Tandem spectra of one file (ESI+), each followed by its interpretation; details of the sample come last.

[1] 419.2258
55.055 (242, C4H7+), 83.086 (648, C6H11+), 93.070 (206, C7H9+), 95.085 (263, C7H11+), 97.101 (457, C7H13+), 99.044 (268, C5H7O2+), 107.085 (249, C8H11+), 111.080 (426, C7H11O+), 125.096 (781, C8H13O+), 175.097 (524, C8H15O4+), 189.112 (475, C9H17O4+), 193.122 (194, C12H17O2+), 213.112 (831, C11H17O4+), 227.128 (999, C12H19O4+), 231.122 (283, C11H19O5+), 245.138 (372, C12H21O5+), 383.205 (272, C20H31O7+ (loss of 2 H2O)), 401.218 (673, C20H33O8+ (loss of H2O))
ID: Best ion formula, uncertain: C20H35O9+. Retention 3.1 min.

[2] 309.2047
59.050 (222, C3H7O+), 89.060 (420), 99.044 (351, C5H7O2+), 107.070 (189, C4H11O3+), 109.065 (164, C7H9O+), 111.044 (195, C6H7O2+), 123.080 (155, C8H11O+), 127.112 (194, C8H15O+), 145.122 (196, C8H17O2+), 155.070 (256, C8H11O3+), 163.133 (559, C8H19O3+), 173.081 (999, C8H13O4+), 174.084 (183), 205.122 (541, C13H17O2+), 223.133 (394, C13H19O3+ (loss of C5H10O)), 273.186 (193, C18H25O2+ (loss of 2 H2O)), 291.195 (488, C18H27O3+ (loss of H2O)), 309.204 (292, C18H29O4+ precursor)
ID: Best ion formula, uncertain: C18H29O4+. A better scan would help confirm this. Confidence 0.88. Retention 3.1 min.

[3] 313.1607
67.054 (103, C5H7+), 69.070 (80, C5H9+), 73.029 (73, C3H5O2+), 81.070 (169, C6H9+), 93.070 (102, C7H9+), 95.085 (180, C7H11+), 97.101 (73, C7H13+), 98.096 (260), 107.085 (93, C8H11+), 109.101 (132, C8H13+), 121.101 (78, C9H13+), 122.096 (107), 123.080 (170, C8H11O+), 125.096 (102, C8H13O+), 128.143 (120), 140.107 (468), 277.216 (120), 313.162 (999, C14H26NaO6+ precursor)
ID: Likely formula C14H26O6 ([M+Na]+, ion C14H26NaO6+). This ion alone may not settle the call. Confidence 0.86. Retention 3.1 min.

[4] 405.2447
55.055 (194, C4H7+), 67.054 (141, C5H7+), 79.054 (155, C6H7+), 81.070 (146, C6H9+), 83.086 (253, C6H11+), 95.085 (115, C7H11+), 97.101 (709, C7H13+), 107.085 (308, C8H11+), 125.096 (999, C8H13O+), 143.107 (144, C8H15O2+), 171.102 (177, C9H15O3+), 189.112 (689, C9H17O4+), 217.143 (310, C11H21O4+), 227.127 (396, C12H19O4+), 245.137 (436, C12H21O5+), 351.231 (284), 369.240 (409), 387.239 (785, C20H35O7+ (loss of H2O))
ID: Best ion formula, uncertain: C20H37O8+. Retention 3.1 min.

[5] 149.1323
67.054 (45, C5H7+ (loss of C6H10)), 69.070 (75, C5H9+ (loss of C6H8)), 79.054 (108, C6H7+ (loss of C5H10)), 81.070 (205, C6H9+ (loss of C5H8)), 87.044 (60), 91.054 (42, C7H7+ (loss of C4H10)), 93.070 (552, C7H9+ (loss of C4H8)), 95.049 (40), 105.033 (999), 106.037 (63), 107.085 (411, C8H11+ (loss of C3H6)), 121.101 (274, C9H13+ (loss of C2H4)), 122.019 (35), 131.085 (38), 132.065 (31), 149.132 (707, C11H17+ precursor)
ID: Ion formula C11H17+; adduct and structure open. Confidence 1.00. Retention 3.1 min.

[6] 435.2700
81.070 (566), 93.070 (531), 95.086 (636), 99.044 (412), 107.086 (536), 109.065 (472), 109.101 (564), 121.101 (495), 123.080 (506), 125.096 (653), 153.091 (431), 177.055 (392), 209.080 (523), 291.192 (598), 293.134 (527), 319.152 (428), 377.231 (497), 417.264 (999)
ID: Fragments with one fitting formula: 121.101 C9H13+, 109.101 C8H13+, 107.086 C8H11+, 95.086 C7H11+, 93.070 C7H9+, 81.070 C6H9+. Retention 3.1 min.

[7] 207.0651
84.960 (429), 91.054 (129, C7H7+), 93.070 (84, C7H9+), 102.970 (92), 119.049 (264, C8H7O+ (loss of C3H4O3)), 125.986 (91), 136.052 (75, C8H8O2+•), 143.997 (185), 147.044 (302, C9H7O2+ (loss of C2H4O2)), 147.117 (59), 149.060 (55, C9H9O2+ (loss of C2H2O2)), 149.096 (113), 151.075 (163, C9H11O2+ (loss of C2O2)), 164.047 (297, C9H8O3+•), 174.031 (65, C10H6O3+•), 179.070 (355, C10H11O3+ (loss of CO)), 192.041 (120, C10H8O4+•), 207.065 (999, C11H11O4+ precursor)
ID: Likely formula C11H10O4 ([M+H]+, ion C11H11O4+). Confidence 0.95. Retention 3.1 min.

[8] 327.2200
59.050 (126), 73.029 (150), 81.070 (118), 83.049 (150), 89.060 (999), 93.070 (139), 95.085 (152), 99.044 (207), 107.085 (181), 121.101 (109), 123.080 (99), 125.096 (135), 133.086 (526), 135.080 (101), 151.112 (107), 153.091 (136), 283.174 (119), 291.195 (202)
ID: Fragments with one fitting formula: 151.112 C10H15O+, 125.096 C8H13O+, 121.101 C9H13+, 107.085 C8H11+, 95.085 C7H11+, 93.070 C7H9+, 89.060 C4H9O2+, 83.049 C5H7O+, 81.070 C6H9+, 73.029 C3H5O2+, 59.050 C3H7O+. Commonly read as 89.060 (polyethylene glycol unit), though other structures fit. Retention 3.1 min.

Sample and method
Source given for the study: environmental samples
Mass spectrometer: Q Exactive
Preparation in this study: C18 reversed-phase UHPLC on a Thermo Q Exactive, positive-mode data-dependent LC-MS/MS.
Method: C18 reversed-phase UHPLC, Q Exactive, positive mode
Data set: EMP 500 Metabolomics
